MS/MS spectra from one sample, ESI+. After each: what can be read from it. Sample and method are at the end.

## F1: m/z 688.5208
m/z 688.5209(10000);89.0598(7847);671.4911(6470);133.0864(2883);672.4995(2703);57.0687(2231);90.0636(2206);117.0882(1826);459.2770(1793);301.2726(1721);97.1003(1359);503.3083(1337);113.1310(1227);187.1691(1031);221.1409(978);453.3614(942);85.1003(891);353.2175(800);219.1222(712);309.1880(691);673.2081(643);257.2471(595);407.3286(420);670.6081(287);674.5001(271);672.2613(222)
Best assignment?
Tentatively CCCCCCCCCCCCOCCOCCOCCOCCOCCOCCOCCOCCOCCOCCOCCO or a related isomer (C34H70O12, [M+NH4]+). Class: Organooxygen compounds. (p = 0.51). Retention time: 10.6 min.
Peaks:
- m/z 85.1003 C6H13+
- m/z 89.0598 C4H9O2+
- m/z 97.1003 C7H13+
- m/z 187.1691 C11H23O2+
- m/z 219.1222 C10H19O5+
- m/z 353.2175 C16H33O8+
- m/z 503.3083 C22H47O12+
- m/z 671.4911 C34H71O12+ loss of NH3
- m/z 688.5209 C34H74NO12+ (precursor)
Candidates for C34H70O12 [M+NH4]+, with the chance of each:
- 0.28 CCCCCCCCCCCCOCCOCCOCCOCCOCCOCCOCCOCCOCCOCCOCCO
- 0.72 other

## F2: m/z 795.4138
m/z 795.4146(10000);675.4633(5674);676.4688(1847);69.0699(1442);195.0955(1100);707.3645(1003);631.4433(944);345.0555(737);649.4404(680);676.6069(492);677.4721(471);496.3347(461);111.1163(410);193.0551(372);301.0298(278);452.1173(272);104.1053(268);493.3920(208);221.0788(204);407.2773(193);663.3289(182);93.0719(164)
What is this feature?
Fragments with one fitting formula: 111.1163 C8H15+, 69.0699 C5H9+. Retention time: 11.4 min.

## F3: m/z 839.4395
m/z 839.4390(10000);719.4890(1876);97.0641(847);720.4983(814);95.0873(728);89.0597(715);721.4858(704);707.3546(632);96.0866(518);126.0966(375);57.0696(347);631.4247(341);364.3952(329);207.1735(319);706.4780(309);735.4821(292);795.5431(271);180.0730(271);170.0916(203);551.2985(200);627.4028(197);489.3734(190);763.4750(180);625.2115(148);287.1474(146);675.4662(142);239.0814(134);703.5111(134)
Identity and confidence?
Fragments with one fitting formula: 170.0916 C7H12N3O2+, 89.0597 C4H9O2+, 57.0696 C4H9+. Commonly read as 89.0597 (polyethylene glycol unit), though other structures fit. Retention time: 11.5 min.

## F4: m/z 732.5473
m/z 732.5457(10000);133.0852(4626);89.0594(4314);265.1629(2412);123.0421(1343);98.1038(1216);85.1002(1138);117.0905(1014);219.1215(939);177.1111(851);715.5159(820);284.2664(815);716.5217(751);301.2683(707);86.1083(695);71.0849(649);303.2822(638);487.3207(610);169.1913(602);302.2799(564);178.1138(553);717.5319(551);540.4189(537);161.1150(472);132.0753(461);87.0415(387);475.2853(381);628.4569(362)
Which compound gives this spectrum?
Ion C36H78NO13+, likely [M+NH4]+ of C36H74O13; structure open. Class: Organooxygen compounds. (p = 0.82). Retention time: 11.6 min.
Peaks:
- m/z 71.0849 C5H11+
- m/z 85.1002 C6H13+
- m/z 89.0594 C4H9O2+
- m/z 117.0905 C6H13O2+
- m/z 219.1215 C10H19O5+
- m/z 715.5159 C36H75O13+ loss of NH3
- m/z 732.5457 C36H78NO13+ (precursor)
Candidates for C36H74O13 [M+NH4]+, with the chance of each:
- 0.45 CCCCCCCCCCCCOCCOCCOCCOCCOCCOCCOCCOCCOCCOCCOCCOCCO
- 0.04 CCCCCCCOCCOCCOCCOCCOCCOCCOCCOCCOCCOCCOCCOCCOCCCCC
- 0.04 CCCCCCOCCOCCOCCOCCOCCOCCOCCOCCOCCOCCOCCOCCOCCCCCC
- 0.03 CCCCCCCCOCCOCCOCCOCCOCCOCCOCCOCCOCCOCCOCCOCCOCCCC
- 0.44 other

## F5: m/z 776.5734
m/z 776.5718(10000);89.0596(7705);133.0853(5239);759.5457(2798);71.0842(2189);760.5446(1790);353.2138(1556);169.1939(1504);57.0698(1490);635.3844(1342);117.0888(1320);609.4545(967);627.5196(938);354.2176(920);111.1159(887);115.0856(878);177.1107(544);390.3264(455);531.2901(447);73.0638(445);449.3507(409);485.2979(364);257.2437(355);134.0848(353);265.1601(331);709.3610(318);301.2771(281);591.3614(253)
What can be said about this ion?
Tentative composition C38H82NO14+. (p = 0.74). Retention time: 11.6 min.
Peaks:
- m/z 57.0698 C4H9+
- m/z 73.0638 C4H9O+
- m/z 89.0596 C4H9O2+
- m/z 111.1159 C8H15+
- m/z 354.2176 C23H30O3+•
- m/z 627.5196 C37H71O7+
- m/z 759.5457 C38H79O14+ loss of NH3
- m/z 760.5446 C37H78NO14+ loss of CH4
- m/z 776.5718 C38H82NO14+ (precursor)

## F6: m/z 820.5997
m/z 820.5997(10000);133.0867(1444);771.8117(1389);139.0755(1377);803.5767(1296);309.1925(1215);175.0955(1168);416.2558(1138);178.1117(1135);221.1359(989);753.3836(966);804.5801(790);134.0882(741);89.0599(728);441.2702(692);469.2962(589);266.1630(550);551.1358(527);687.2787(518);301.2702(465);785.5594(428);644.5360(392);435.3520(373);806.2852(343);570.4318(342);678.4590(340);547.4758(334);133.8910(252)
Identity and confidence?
Tentative composition C40H86NO15+. This scan alone may not settle the call. Retention time: 11.7 min.

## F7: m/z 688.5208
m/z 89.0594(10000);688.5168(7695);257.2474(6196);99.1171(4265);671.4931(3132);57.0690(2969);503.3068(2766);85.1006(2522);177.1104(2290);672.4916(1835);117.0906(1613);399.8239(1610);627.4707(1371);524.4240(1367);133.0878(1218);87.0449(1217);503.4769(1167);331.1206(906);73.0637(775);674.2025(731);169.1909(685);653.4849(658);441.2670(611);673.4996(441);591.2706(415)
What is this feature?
[M+NH4]+ of C34H70O12; probably CCCCCCCCCCCCOCCOCCOCCOCCOCCOCCOCCOCCOCCOCCOCCO or a near isomer. Class: Organooxygen compounds. (p = 0.74). Retention time: 11.7 min.
Peaks:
- m/z 57.0690 C4H9+
- m/z 85.1006 C6H13+
- m/z 87.0449 C4H7O2+
- m/z 89.0594 C4H9O2+
- m/z 99.1171 C7H15+
- m/z 117.0906 C6H13O2+
- m/z 503.3068 C22H47O12+
- m/z 627.4707 C32H67O11+ loss of C2H7NO
- m/z 653.4849 C34H69O11+ loss of H2O + NH3
- m/z 671.4931 C34H71O12+ loss of NH3
- m/z 672.4916 C33H70NO12+ loss of CH4
- m/z 688.5168 C34H74NO12+ (precursor)
Candidates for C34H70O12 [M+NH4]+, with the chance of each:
- 0.74 CCCCCCCCCCCCOCCOCCOCCOCCOCCOCCOCCOCCOCCOCCOCCO
- 0.26 other

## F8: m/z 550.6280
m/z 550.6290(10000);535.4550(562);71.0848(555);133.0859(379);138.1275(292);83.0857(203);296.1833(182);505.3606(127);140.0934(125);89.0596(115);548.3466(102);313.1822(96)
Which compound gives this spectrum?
Tentative composition C38H80N+. Retention time: 13.3 min.

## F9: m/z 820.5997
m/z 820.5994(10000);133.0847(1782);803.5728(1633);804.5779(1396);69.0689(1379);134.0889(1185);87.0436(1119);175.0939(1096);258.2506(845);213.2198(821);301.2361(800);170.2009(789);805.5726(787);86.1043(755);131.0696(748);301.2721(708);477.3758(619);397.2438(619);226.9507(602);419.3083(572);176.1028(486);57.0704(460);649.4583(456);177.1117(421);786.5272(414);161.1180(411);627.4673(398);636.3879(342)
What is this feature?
Tentative composition C40H86NO15+. Retention time: 14.0 min.

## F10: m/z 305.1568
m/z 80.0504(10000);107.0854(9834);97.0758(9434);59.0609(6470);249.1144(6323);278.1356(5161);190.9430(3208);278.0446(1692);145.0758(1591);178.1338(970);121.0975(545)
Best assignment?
Fragments with one fitting formula: 107.0854 C8H11+, 97.0758 C5H9N2+, 59.0609 C2H7N2+. Retention time: 14.2 min.

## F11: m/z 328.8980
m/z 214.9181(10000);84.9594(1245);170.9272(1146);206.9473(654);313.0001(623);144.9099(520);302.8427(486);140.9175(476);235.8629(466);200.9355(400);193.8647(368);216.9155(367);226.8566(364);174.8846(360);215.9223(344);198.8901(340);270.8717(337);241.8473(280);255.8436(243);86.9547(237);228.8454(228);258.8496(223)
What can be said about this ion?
Reads as inorganic or metal-containing ion. (p = 0.65). Retention time: 14.6 min.

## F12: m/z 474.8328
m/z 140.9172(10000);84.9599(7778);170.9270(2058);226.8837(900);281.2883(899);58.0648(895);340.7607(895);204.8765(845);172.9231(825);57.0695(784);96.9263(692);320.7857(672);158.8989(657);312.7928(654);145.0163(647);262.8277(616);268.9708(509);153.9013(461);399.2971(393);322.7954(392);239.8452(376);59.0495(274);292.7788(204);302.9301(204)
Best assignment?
Reads as inorganic or metal-containing ion. This scan alone may not settle the call. (p = 0.78). Retention time: 14.7 min.

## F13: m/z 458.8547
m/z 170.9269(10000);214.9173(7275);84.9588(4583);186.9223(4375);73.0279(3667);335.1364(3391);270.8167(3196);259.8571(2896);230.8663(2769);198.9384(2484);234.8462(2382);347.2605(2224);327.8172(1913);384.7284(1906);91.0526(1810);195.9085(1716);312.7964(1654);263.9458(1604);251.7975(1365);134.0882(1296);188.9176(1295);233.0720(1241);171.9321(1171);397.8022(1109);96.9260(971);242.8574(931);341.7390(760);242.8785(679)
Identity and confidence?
Reads as inorganic or metal-containing ion. (p = 0.65). Retention time: 14.7 min.

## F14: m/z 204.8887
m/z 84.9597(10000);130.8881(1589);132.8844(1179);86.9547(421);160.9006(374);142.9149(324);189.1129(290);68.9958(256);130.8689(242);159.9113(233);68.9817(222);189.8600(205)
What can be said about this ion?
Reads as inorganic or metal-containing ion. This scan alone may not settle the call. (p = 0.78). Retention time: 14.7 min.

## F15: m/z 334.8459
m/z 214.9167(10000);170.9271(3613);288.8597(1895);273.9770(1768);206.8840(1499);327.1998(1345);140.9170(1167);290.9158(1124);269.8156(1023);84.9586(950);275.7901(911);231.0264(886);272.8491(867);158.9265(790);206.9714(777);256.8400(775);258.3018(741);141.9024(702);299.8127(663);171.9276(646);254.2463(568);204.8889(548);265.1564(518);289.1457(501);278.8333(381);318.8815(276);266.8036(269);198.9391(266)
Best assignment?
Reads as inorganic or metal-containing ion. (p = 0.65). Retention time: 14.8 min.

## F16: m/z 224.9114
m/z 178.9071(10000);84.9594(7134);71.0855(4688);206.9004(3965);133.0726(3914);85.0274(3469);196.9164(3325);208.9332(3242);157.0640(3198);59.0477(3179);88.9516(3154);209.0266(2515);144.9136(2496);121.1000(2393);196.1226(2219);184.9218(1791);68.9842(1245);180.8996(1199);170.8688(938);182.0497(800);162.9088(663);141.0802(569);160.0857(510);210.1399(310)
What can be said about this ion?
Losses from the precursor: H2O to 206.9004, CO to 196.9164. Retention time: 14.8 min.

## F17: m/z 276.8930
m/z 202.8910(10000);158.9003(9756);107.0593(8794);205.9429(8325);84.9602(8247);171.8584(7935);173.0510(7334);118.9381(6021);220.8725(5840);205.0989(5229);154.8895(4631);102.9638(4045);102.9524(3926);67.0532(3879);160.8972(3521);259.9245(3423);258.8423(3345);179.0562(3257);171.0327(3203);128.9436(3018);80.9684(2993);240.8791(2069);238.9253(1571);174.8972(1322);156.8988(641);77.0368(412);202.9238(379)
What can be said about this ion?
Reads as inorganic or metal-containing ion. (p = 0.65). Retention time: 14.9 min.

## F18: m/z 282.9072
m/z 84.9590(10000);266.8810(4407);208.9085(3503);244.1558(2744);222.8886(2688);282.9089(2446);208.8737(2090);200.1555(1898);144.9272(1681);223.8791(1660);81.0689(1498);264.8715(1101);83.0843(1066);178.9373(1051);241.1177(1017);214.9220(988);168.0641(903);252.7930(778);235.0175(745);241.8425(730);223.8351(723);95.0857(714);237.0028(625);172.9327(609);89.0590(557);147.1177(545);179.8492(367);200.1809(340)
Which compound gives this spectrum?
Reads as inorganic or metal-containing ion. (p = 0.65). Retention time: 14.9 min.

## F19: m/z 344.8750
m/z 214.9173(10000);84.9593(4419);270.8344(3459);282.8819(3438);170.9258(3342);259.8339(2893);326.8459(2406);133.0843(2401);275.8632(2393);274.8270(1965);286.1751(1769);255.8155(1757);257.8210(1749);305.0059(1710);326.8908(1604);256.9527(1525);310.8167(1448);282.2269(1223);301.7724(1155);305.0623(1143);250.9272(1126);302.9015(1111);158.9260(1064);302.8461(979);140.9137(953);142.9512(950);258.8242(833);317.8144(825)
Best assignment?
Reads as inorganic or metal-containing ion. (p = 0.65). Retention time: 15.0 min.

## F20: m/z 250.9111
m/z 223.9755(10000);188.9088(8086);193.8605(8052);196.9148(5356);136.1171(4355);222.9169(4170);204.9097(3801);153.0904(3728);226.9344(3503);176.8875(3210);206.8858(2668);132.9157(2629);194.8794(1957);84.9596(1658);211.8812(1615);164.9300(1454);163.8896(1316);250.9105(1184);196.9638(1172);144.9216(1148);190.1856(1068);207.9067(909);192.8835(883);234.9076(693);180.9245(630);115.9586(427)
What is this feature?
Reads as inorganic or metal-containing ion. (p = 0.65). Retention time: 15.3 min.

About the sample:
Mass spectrometer: 6545 Q-TOF LC/MS
Run type: blank
Method: Agilent 6545 Q-TOF LC/MS
Dataset: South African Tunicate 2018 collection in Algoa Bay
